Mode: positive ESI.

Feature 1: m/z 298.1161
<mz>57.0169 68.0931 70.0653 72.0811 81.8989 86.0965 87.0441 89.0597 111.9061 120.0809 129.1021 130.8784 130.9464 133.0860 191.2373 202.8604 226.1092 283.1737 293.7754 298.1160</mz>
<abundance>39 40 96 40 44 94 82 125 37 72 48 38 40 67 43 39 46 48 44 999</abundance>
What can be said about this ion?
C14H17N3NaO3+; most likely C14H17N3O3 as [M+Na]+. No structure assigned. Likely class: Carboxylic acids and derivatives. Another ion of the same compound would help confirm this. Eluted at 136 s.
Peaks: m/z 298.1160 precursor; m/z 226.1092 C14H14N2O+•; m/z 129.1021 C6H13N2O+; m/z 120.0809 C8H10N+; m/z 87.0441 C4H7O2+; m/z 86.0965 C5H12N+; m/z 72.0811 C4H10N+; m/z 70.0653 C4H8N+

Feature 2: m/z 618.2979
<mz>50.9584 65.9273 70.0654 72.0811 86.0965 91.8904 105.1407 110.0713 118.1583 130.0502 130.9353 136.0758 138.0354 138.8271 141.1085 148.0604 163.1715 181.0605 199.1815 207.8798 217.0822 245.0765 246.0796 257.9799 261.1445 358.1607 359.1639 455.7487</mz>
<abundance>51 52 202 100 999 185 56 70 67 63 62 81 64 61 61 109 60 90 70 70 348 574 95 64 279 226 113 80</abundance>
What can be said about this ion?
Fragments with one fitting formula: 148.0604 C5H10NO4+, 136.0758 C8H10NO+, 130.0502 C5H8NO3+, 110.0713 C5H8N3+, 86.0965 C5H12N+, 72.0811 C4H10N+, 70.0654 C4H8N+. Eluted at 147 s.

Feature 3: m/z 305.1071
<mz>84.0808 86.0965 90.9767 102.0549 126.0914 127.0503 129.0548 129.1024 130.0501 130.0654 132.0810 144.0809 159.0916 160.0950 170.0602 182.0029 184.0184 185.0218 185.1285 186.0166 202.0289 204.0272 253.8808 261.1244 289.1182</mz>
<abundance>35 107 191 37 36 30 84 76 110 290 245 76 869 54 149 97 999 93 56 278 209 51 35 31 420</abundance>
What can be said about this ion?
Fragments with one fitting formula: 159.0916 C10H11N2+, 144.0809 C10H10N+, 132.0810 C9H10N+, 130.0654 C9H8N+, 129.0548 C6H9O3+, 86.0965 C5H12N+. Eluted at 44 s.

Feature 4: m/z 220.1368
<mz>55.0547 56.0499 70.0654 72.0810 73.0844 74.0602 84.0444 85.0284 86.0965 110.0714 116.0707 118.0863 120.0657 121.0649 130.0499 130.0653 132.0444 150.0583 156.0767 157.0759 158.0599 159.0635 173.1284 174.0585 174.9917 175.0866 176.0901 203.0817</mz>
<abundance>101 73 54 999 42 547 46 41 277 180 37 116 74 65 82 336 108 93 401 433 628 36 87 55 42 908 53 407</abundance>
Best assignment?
Fragments with one fitting formula: 118.0863 C5H12NO2+, 86.0965 C5H12N+, 74.0602 C3H8NO+, 72.0810 C4H10N+, 70.0654 C4H8N+, 56.0499 C3H6N+, 55.0547 C4H7+. Eluted at 24 s.

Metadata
Organism: Homo sapiens
Instrument: Q Exactive
Study design: The design supports comparisons over treatment time and between disease groups.
Preparation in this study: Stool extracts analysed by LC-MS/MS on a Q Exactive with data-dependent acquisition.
Time: week 0
Material: feces
Clinical group: inflammatory bowel disease
Title: Untargeted Metabolomics Samples UCSD
Keywords: untargeted metabolomics, LCMS
MassIVE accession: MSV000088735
